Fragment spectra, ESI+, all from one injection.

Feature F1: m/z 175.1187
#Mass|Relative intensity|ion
70.0653|100|C4H8N+
130.0974|39|C5H12N3O+ (CH3NO lost)
116.0700|15|C5H10NO2+ (CH5N3 lost)
175.1168|9|C6H15N4O2+ precursor
158.0930|8|C6H12N3O2+ (NH3 lost)
112.0820|4|
71.0676|4|
84.0818|3|
68.0497|3|
71.0512|3|
114.0572|3|
117.0725|3|
72.0808|2|
[M+H]+ of C6H14N4O2, probably Arginine, NC(N)=NCCCC(N)C(=O)O. Class: Carboxylic acids and derivatives. tR 0.3 min.
Chance of each structure for C6H14N4O2 [M+H]+: Arginine, NC(N)=NCCCC(N)C(=O)O 0.85; something else 0.15

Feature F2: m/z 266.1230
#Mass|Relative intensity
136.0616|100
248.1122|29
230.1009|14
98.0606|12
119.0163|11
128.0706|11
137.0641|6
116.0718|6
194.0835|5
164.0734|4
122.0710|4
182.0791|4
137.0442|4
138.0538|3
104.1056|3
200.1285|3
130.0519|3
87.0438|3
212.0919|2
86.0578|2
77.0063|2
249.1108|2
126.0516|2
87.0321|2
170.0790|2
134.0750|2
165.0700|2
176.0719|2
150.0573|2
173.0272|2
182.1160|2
Ion C10H20NO7+, likely [M+H]+ of C10H19NO7; structure open. tR 0.3 min.

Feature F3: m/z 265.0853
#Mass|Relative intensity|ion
136.0613|100|C4H10NO4+
119.0157|37|C4H7O2S+
144.0471|27|C6H10NOS+
116.0524|14|C5H10NS+
127.0209|12|C6H7OS+
162.0581|12|C6H12NO2S+
99.0259|10|C5H7S+
116.0157|8|C4H6NOS+
200.1272|8|
160.0065|8|C5H6NO3S+
130.0496|6|C5H8NO3+
84.0445|5|C4H6NO+
137.0629|5|
144.0108|4|
112.0395|4|
74.0070|3|
86.0968|3|
132.1016|3|
230.0487|3|
145.0312|3|
131.0566|2|
228.1235|2|
69.0342|2|
202.0527|2|
88.0218|2|
101.0424|2|
182.1179|2|
73.0107|2|
117.0375|2|
145.0517|2|
201.1318|2|
172.0433|2|
121.0137|1|
102.9837|1|
120.0190|1|
146.0409|1|
[M+H]+ of C9H16N2O5S; a weak lead is CC(CSCC(N)C(=O)NCC(=O)O)C(=O)O or something close to it. Class: Carboxylic acids and derivatives. tR 0.4 min.
Chance of each structure for C9H16N2O5S [M+H]+: CC(CSCC(N)C(=O)NCC(=O)O)C(=O)O 0.62; something else 0.38

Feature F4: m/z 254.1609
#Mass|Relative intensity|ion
195.1124|100|C10H15N2O2+ (CH5N3 lost)
167.1173|26|C9H15N2O+ (C2H5N3O lost)
125.0701|18|C6H9N2O+
254.1614|11|C11H20N5O2+ precursor
196.1155|8|
98.0599|8|C5H8NO+
212.1022|7|
194.1288|5|C10H16N3O+ (CH4N2O lost)
153.0552|4|
166.0974|4|C8H12N3O+ (C3H8N2O lost)
154.0733|3|
168.1207|3|
122.0961|3|
149.0596|2|
70.0649|2|
136.0621|2|
126.0737|2|
237.1336|1|
[M+H]+ of C11H19N5O2; a weak lead is Verpacamide A, NC(N)=NCCCC1NC(=O)C2CCCN2C1=O or something close to it. Class: Carboxylic acids and derivatives. tR 0.4 min.
Chance of each structure for C11H19N5O2 [M+H]+: Verpacamide A, NC(N)=NCCCC1NC(=O)C2CCCN2C1=O 0.68; something else 0.32

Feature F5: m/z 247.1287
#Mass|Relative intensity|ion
84.0443|100|C4H6NO+
184.0960|82|C9H14NO3+ (CH5NO2 lost)
72.0811|37|C4H10N+
130.0493|29|C5H8NO3+
156.1018|26|C8H14NO2+ (C2H5NO3 lost)
118.0854|17|C5H12NO2+
230.1011|13|C10H16NO5+ (NH3 lost)
138.0909|12|C8H12NO+
185.1019|7|
181.0967|6|C9H13N2O2+ (CH6O3 lost)
102.0535|5|C4H8NO2+
137.1078|5|C8H13N2+
85.0468|5|
70.0653|4|C4H8N+
183.1119|4|
110.0966|4|
175.1180|3|
110.0676|3|
229.1264|3|
116.0563|2|
142.0332|2|
184.0554|2|
186.1000|2|
84.0794|2|
85.0289|2|
129.0975|2|
231.1037|2|
101.0598|2|
98.0604|2|
158.0950|2|
157.1050|1|
130.0911|1|
131.0566|1|
95.0139|1|
200.1305|1|
115.0764|1|
[M+H]+ of C10H18N2O5; best candidate, uncertain: gamma-glutamylvaline, CC(C)C(NC(=O)CCC(N)C(=O)O)C(=O)O. Class: Carboxylic acids and derivatives. tR 0.5 min.
Chance of each structure for C10H18N2O5 [M+H]+: gamma-glutamylvaline, CC(C)C(NC(=O)CCC(N)C(=O)O)C(=O)O 0.55; 2-amino-5-[[(1S)-1-carboxybutyl]amino]-5-oxopentanoic acid, CCCC(NC(=O)CCC(N)C(=O)O)C(=O)O 0.04; H-glu-val-oh, CC(C)C(NC(=O)C(N)CCC(=O)O)C(=O)O 0.03; something else 0.38

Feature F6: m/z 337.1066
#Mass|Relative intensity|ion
119.0156|100|C4H7O2S+
191.0372|32|C7H11O4S+
84.0445|10|C4H6NO+
162.0579|7|C6H12NO2S+
130.0503|6|C5H8NO3+
120.0816|6|C8H10N+
144.0482|6|C6H10NOS+
208.0646|6|C7H14NO4S+
190.0537|6|C7H12NO3S+
120.0184|5|
153.0654|4|C7H9N2O2+
142.0299|4|C6H8NOS+
121.0122|4|
116.0516|3|
137.0263|3|
274.0730|3|
127.0195|3|
99.0244|2|
166.0872|2|
192.0402|2|
210.0569|2|
174.0598|2|
176.0694|2|
73.0101|2|
171.0750|2|
102.0544|2|
211.0936|1|
337.1084|1|C12H21N2O7S+ precursor
145.0513|1|
103.0543|1|
173.0255|1|
163.0622|1|
91.0234|1|
193.0343|1|
175.1205|1|
129.0671|1|
Likely Glutamyl-S-(C4H7O2)-Cysteine, CC(CSCC(NC(=O)CCC(N)C(=O)O)C(=O)O)C(=O)O or a close isomer (C12H20N2O7S, [M+H]+). Class: Carboxylic acids and derivatives. tR 0.6 min.
Chance of each structure for C12H20N2O7S [M+H]+: Glutamyl-S-(C4H7O2)-Cysteine, CC(CSCC(NC(=O)CCC(N)C(=O)O)C(=O)O)C(=O)O 0.28; something else 0.72

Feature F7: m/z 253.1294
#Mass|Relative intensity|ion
163.0388|100|C9H7O3+ (C2H10N4 lost)
135.0434|30|C8H7O2+
166.0862|20|C9H12NO2+ (C2H5N3O lost)
120.0804|18|C8H10N+
145.0277|16|C9H5O2+
122.0960|14|C8H12N+
164.0411|10|
117.0329|8|C8H5O+
108.0450|6|C6H6NO+
165.1016|4|
148.1110|4|
124.0380|4|
150.0915|3|
147.0904|3|
148.0747|3|
80.0500|2|
236.1049|2|
89.0388|2|
132.0796|2|
193.0979|2|
94.0652|2|
164.1152|2|
167.0893|2|
145.0770|2|
136.0452|2|
140.0355|2|
146.0316|2|
105.0434|2|
72.0814|2|
194.0778|2|
208.1051|2|
107.0486|2|
175.1212|1|
96.0435|1|
181.1444|1|
165.0438|1|
Ion C11H17N4O3+, likely [M+H]+ of C11H16N4O3; structure open. This scan alone may not settle the call. tR 0.7 min.

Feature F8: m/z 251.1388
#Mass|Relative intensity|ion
163.0387|100|C9H7O3+ caffeoyl acylium
135.0432|31|C8H7O2+
145.0276|19|
117.0331|11|C8H5O+
164.0426|7|
120.0786|5|
122.0954|3|
166.0854|3|
89.0385|3|
136.0464|3|
234.1120|2|
146.0312|2|
72.0822|2|
126.0548|2|
107.0490|2|
150.0919|1|
204.0993|1|
108.0427|1|
[M+H]+ of C13H18N2O3, probably Caffeoyl putrescin, NCCCCNC(=O)C=Cc1ccc(O)c(O)c1. Class: Cinnamic acids and derivatives. tR 0.8 min.
Chance of each structure for C13H18N2O3 [M+H]+: Caffeoyl putrescin, NCCCCNC(=O)C=Cc1ccc(O)c(O)c1 0.88; something else 0.12

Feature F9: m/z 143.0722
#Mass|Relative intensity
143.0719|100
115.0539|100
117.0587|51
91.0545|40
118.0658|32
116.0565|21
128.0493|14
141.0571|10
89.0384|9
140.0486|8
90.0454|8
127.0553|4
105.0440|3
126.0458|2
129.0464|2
By mass alone: 128.0493 C9H6N+, 115.0539 C9H7+, 91.0545 C7H7+, 89.0384 C7H5+. Commonly read as 91.0545 (benzyl or tropylium), though other structures fit. Formula: undetermined. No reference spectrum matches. tR 0.9 min.

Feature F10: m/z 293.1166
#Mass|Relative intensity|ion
147.0469|100|C6H11O2S+
84.0441|25|C4H6NO+
105.0003|21|C3H5O2S+
145.0306|17|C6H9O2S+
130.0498|10|C5H8NO3+
86.9901|8|C3H3OS+
118.0665|6|C5H12NS+
162.0602|4|
148.0499|4|
149.0382|3|
136.0755|3|
73.0117|3|
58.9961|3|
230.0836|2|
106.0010|2|
171.0783|2|
137.0760|2|
[M+H]+ of C11H20N2O5S, probably CCCSCC(NC(=O)CCC(N)C(=O)O)C(=O)O. Class: Carboxylic acids and derivatives. tR 1.3 min.
Chance of each structure for C11H20N2O5S [M+H]+: CCCSCC(NC(=O)CCC(N)C(=O)O)C(=O)O 0.74; something else 0.26

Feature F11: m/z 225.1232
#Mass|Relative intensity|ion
134.0954|100|C9H12N+ (C2H5NO3 lost)
161.1079|17|C10H13N2+ (CH2O2 + H2O lost)
135.0815|12|C9H11O+ (C2H6N2O2 lost)
120.0812|8|C8H10N+
135.0984|8|
82.0677|5|
162.0893|5|C10H12NO+ (CH5NO2 lost)
Best ion formula, uncertain: C11H17N2O3+. tR 1.3 min.

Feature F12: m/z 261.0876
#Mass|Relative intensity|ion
170.0597|100|C11H8NO+ (C2H5NO3 lost)
142.0645|26|C10H8N+
188.0713|24|C11H10NO2+ (C2H3NO2 lost)
118.0652|8|C8H8N+
145.0745|7|C9H9N2+
115.0551|6|C9H7+
171.0634|6|
143.0677|5|
189.0740|5|
136.0738|4|
119.0646|3|
120.0807|3|
[M+H]+ of C13H12N2O4; best candidate, uncertain: O=C(O)C1Cc2c([nH]c3ccccc23)C(C(=O)O)N1. tR 1.7 min.
Chance of each structure for C13H12N2O4 [M+H]+: O=C(O)C1Cc2c([nH]c3ccccc23)C(C(=O)O)N1 0.59; something else 0.41

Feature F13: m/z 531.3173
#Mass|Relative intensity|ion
293.1868|100|
222.1121|78|C12H16NO3+
531.3165|39|C28H43N4O6+ precursor
294.1879|18|
223.1150|7|
529.1889|7|
295.1939|4|
123.0465|4|
165.0532|4|
[M+H]+ of C28H42N4O6, probably Kukoamine A, O=C(CCc1ccc(O)c(O)c1)NCCCNCCCCNCCCNC(=O)CCc1ccc(O)c(O)c1. Class: Phenols. tR 1.8 min.
Chance of each structure for C28H42N4O6 [M+H]+: Kukoamine A, O=C(CCc1ccc(O)c(O)c1)NCCCNCCCCNCCCNC(=O)CCc1ccc(O)c(O)c1 0.82; Kukoamine B, NCCCN(CCCCNCCCNC(=O)CCc1ccc(O)c(O)c1)C(=O)CCc1ccc(O)c(O)c1 0.14; something else 0.04

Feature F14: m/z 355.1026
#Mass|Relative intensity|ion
235.0596|100|C12H11O5+
205.0482|48|C11H9O4+
206.0571|28|
319.0808|24|C16H15O7+ (2 H2O lost)
259.0605|21|C14H11O5+ (C2H8O4 lost)
163.0388|20|C9H7O3+
219.0642|16|C12H11O4+
289.0705|12|C15H13O6+ (CH6O3 lost)
301.0746|12|
245.0830|12|
265.0716|11|C13H13O6+ (C3H6O3 lost)
337.0928|10|C16H17O8+ (H2O lost)
177.0547|9|C10H9O3+
355.1015|8|C16H19O9+ precursor
273.0761|7|C15H13O5+ (CH6O4 lost)
236.0637|7|
207.0634|6|C11H11O4+
233.0447|6|C12H9O5+
320.0880|5|
217.0475|5|C12H9O4+
247.0613|5|C13H11O5+
145.0281|5|C9H5O2+
178.0640|4|
277.0663|4|
249.0767|4|
260.0641|4|
243.0292|4|
231.0630|4|
193.0487|4|
246.0848|3|
245.0464|3|
290.0728|3|
165.0549|3|
235.0204|2|
204.9953|2|
261.0763|2|
[M+H]+ of C16H18O9; a weak lead is Biflorin, Cc1cc(=O)c2c(O)c(C3OC(CO)C(O)C(O)C3O)c(O)cc2o1 or something close to it. tR 2.0 min.
Chance of each structure for C16H18O9 [M+H]+: Biflorin, Cc1cc(=O)c2c(O)c(C3OC(CO)C(O)C(O)C3O)c(O)cc2o1 0.35; Isobiflorin, Cc1cc(=O)c2c(O)cc(O)c(C3OC(CO)C(O)C(O)C3O)c2o1 0.21; something else 0.44

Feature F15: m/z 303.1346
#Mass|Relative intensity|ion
195.0920|100|C13H11N2+
285.1229|32|C16H17N2O3+ (H2O lost)
207.0912|11|C14H11N2+ (C2H8O4 lost)
196.0950|9|
303.1363|8|
225.1021|6|C14H13N2O+ (C2H6O3 lost)
208.0943|6|C11H14NO3+ (C5H5NO lost)
182.0820|6|C9H12NO3+
224.0967|5|
286.1224|4|
267.1111|3|
249.1062|3|
255.1124|3|
[M+H]+ of C16H18N2O4; best candidate, uncertain: Aspergillspin B, OCC(O)C(O)CC(O)c1nccc2c1[nH]c1ccccc12. Class: Harmala alkaloids. tR 2.3 min.
Chance of each structure for C16H18N2O4 [M+H]+: Aspergillspin B, OCC(O)C(O)CC(O)c1nccc2c1[nH]c1ccccc12 0.63; something else 0.37

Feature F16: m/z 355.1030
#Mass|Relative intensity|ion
205.0490|100|C11H9O4+
235.0604|95|C12H11O5+
163.0390|51|C9H7O3+
156.0803|39|
259.0607|31|C14H11O5+ (C2H8O4 lost)
231.0642|23|C13H11O4+
271.0613|22|C15H11O5+ (CH8O4 lost)
245.0846|19|
217.0491|19|C12H9O4+
283.0602|17|C16H11O5+ (H8O4 lost)
189.0544|12|C11H9O3+
206.0545|11|
183.0894|9|
177.0536|8|C10H9O3+
135.0431|8|C8H7O2+
203.0668|8|
301.0662|8|
255.0671|8|
289.0685|7|C15H13O6+ (CH6O3 lost)
145.0294|7|
229.0978|7|
231.0222|7|
285.1252|7|
168.0798|7|
260.0658|6|
273.0764|6|C15H13O5+ (CH6O4 lost)
233.0458|6|
137.0578|6|C8H9O2+
218.0437|6|
319.0890|5|
157.0891|5|
146.0603|5|
193.0515|5|
232.0699|5|
[M+H]+ of C16H18O9; best candidate, uncertain: Biflorin, Cc1cc(=O)c2c(O)c(C3OC(CO)C(O)C(O)C3O)c(O)cc2o1. tR 2.5 min.
Chance of each structure for C16H18O9 [M+H]+: Biflorin, Cc1cc(=O)c2c(O)c(C3OC(CO)C(O)C(O)C3O)c(O)cc2o1 0.56; Isobiflorin, Cc1cc(=O)c2c(O)cc(O)c(C3OC(CO)C(O)C(O)C3O)c2o1 0.05; something else 0.39

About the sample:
Source given for the study: food metagenome
Acquired on: maXis
This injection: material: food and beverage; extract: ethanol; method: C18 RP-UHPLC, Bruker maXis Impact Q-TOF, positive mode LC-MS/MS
Dataset: Global Foodomics dataset 3500
